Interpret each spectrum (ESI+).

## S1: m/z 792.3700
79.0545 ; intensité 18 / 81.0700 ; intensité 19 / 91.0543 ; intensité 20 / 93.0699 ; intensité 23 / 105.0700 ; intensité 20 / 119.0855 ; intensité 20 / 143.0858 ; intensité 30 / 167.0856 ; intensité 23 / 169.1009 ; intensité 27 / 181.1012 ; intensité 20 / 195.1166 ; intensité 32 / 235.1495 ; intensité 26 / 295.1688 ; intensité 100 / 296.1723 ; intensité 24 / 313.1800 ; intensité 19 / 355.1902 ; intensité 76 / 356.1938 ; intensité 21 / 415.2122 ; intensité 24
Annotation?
Small ions: 169.1009 C13H13+, 143.0858 C11H11+, 119.0855 C9H11+, 105.0700 C8H9+, 93.0699 C7H9+, 91.0543 C7H7+, 81.0700 C6H9+, 79.0545 C6H7+. Possible markers: 91.0543 (benzyl or tropylium). Formula: undetermined. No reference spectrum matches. Retention time: 3.7 min.

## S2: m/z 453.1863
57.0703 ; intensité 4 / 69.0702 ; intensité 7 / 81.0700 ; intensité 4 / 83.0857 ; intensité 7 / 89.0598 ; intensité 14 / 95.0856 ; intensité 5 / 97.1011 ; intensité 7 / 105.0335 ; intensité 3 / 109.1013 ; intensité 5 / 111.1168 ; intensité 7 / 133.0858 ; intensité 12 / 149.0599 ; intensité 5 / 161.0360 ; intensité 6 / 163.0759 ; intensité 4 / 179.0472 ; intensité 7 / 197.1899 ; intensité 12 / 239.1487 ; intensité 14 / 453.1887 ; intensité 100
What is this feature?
Ion formula probably C24H30NaO7+. Another ion of the same compound would help confirm this. Retention time: 3.8 min.
Fragment ions: 57.0703 C4H9+; 69.0702 C5H9+; 81.0700 C6H9+; 83.0857 C6H11+; 95.0856 C7H11+; 97.1011 C7H13+; 105.0335 C7H5O+; 109.1013 C8H13+; 111.1168 C8H15+; 149.0599 C9H9O2+; 163.0759 C10H11O2+; 179.0472 C11H8NaO+; 197.1899 C13H25O+; 239.1487 C10H23O6+; 453.1887 C24H30NaO7+ precursor

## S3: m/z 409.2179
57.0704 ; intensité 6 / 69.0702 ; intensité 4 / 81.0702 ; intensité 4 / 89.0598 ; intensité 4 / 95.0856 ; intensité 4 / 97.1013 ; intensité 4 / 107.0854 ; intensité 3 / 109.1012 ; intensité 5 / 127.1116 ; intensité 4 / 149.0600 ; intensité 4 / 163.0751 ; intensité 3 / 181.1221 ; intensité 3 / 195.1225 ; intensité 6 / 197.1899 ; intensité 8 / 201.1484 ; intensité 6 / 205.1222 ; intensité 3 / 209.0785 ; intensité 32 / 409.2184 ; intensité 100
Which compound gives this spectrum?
Small ions: 109.1012 C8H13+, 107.0854 C8H11+, 97.1013 C7H13+, 95.0856 C7H11+, 89.0598 C4H9O2+, 81.0702 C6H9+, 69.0702 C5H9+, 57.0704 C4H9+. Ranked ion formulas (unconfirmed): C20H34NaO7+, score 0.09. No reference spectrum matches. Retention time: 3.8 min.

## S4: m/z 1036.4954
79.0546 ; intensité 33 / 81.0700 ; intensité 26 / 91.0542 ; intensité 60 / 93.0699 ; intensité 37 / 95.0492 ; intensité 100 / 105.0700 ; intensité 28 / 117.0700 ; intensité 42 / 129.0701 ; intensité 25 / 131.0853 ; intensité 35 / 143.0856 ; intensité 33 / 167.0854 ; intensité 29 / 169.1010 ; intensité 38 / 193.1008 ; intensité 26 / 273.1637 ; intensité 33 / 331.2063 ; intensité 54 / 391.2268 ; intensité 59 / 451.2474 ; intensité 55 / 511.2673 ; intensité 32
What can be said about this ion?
Small ions: 169.1010 C13H13+, 143.0856 C11H11+, 131.0853 C10H11+, 129.0701 C10H9+, 117.0700 C9H9+, 105.0700 C8H9+, 95.0492 C6H7O+, 93.0699 C7H9+, 91.0542 C7H7+, 81.0700 C6H9+, 79.0546 C6H7+. Possible markers: 91.0542 (benzyl or tropylium). Formula: undetermined. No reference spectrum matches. Retention time: 3.8 min.

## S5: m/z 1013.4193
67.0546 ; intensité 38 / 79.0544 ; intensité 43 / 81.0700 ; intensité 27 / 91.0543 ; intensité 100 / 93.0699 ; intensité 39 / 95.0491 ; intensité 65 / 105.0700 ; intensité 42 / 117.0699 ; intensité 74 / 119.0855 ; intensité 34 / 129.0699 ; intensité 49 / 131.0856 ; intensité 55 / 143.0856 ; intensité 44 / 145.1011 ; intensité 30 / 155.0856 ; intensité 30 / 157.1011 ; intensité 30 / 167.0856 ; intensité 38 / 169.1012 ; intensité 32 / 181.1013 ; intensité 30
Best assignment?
Small ions: 169.1012 C13H13+, 157.1011 C12H13+, 155.0856 C12H11+, 145.1011 C11H13+, 143.0856 C11H11+, 131.0856 C10H11+, 129.0699 C10H9+, 119.0855 C9H11+, 117.0699 C9H9+, 105.0700 C8H9+, 95.0491 C6H7O+, 93.0699 C7H9+, 91.0543 C7H7+, 81.0700 C6H9+, 79.0544 C6H7+, 67.0546 C5H7+. Possible markers: 91.0543 (benzyl or tropylium). Formula: undetermined. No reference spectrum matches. Retention time: 3.8 min.

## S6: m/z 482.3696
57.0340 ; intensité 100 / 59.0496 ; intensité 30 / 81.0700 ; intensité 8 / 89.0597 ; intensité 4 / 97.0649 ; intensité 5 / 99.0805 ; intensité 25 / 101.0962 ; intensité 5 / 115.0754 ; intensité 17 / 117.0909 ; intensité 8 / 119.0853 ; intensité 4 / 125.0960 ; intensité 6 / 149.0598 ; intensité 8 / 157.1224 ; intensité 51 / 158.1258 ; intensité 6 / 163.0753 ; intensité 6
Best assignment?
C24H52NO8+; most likely C24H48O8 as [M+NH4]+. No structure assigned. Retention time: 3.8 min.
Ranked candidates for C24H48O8 [M+NH4]+: C=CCOCC(C)OCC(C)OCC(C)OCC(C)OCC(C)OCC(C)OCC(C)O (in silico), p=0.10; 1,5,9,13,17,21,25,29-octaoxacyclodotriacontane, C1COCCCOCCCOCCCOCCCOCCCOCCCOCCCOC1, p=0.08; none of these, p=0.82
Fragment ions: 57.0340 C3H5O+; 59.0496 C3H7O+; 81.0700 C6H9+; 89.0597 C4H9O2+; 97.0649 C6H9O+; 99.0805 C6H11O+; 101.0962 C6H13O+; 115.0754 C6H11O2+; 117.0909 C6H13O2+; 119.0853 C9H11+; 125.0960 C8H13O+; 149.0598 C9H9O2+; 157.1224 C9H17O2+; 163.0753 C10H11O2+

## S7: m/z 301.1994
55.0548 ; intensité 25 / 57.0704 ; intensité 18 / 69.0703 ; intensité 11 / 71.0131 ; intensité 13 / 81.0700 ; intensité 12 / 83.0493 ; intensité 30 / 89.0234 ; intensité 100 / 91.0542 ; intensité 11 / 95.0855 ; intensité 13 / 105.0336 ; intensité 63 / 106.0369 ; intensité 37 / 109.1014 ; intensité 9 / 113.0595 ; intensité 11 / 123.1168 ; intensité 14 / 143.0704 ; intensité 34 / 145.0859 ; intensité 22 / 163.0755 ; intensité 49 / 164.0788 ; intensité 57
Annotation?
Ion formula probably C16H29O5+. Another ion of the same compound would help confirm this. Retention time: 3.8 min.
Fragment ions: 55.0548 C4H7+; 57.0704 C4H9+; 69.0703 C5H9+; 71.0131 C3H3O2+; 81.0700 C6H9+; 83.0493 C5H7O+; 89.0234 C3H5O3+; 91.0542 C7H7+; 95.0855 C7H11+; 105.0336 C7H5O+; 109.1014 C8H13+; 113.0595 C6H9O2+; 123.1168 C9H15+; 143.0704 C7H11O3+; 145.0859 C7H13O3+; 163.0755 C10H11O2+

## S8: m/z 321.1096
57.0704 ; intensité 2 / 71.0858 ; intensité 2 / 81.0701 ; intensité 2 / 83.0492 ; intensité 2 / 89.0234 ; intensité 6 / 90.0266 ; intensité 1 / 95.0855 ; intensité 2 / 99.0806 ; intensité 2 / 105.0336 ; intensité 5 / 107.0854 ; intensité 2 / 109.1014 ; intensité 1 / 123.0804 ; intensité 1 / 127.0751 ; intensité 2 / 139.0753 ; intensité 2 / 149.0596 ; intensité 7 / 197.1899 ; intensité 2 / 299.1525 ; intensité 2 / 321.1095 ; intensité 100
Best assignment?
Ion formula probably C15H22KO5+. Retention time: 3.8 min.
Fragment ions: 57.0704 C4H9+; 71.0858 C5H11+; 81.0701 C6H9+; 83.0492 C5H7O+; 89.0234 C3H5O3+; 95.0855 C7H11+; 99.0806 C6H11O+; 105.0336 C7H5O+; 107.0854 C8H11+; 109.1014 C8H13+; 123.0804 C8H11O+; 127.0751 C7H11O2+; 139.0753 C8H11O2+; 149.0596 C9H9O2+; 321.1095 C15H22KO5+ precursor

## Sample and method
Sample origin: Homo sapiens
MS platform: Q Exactive
Run details: time: day 4; extract: ethanol-water (9:1); method: C18 reverse phase, positive ESI, Q Exactive; material: oral cavity swab
Accession: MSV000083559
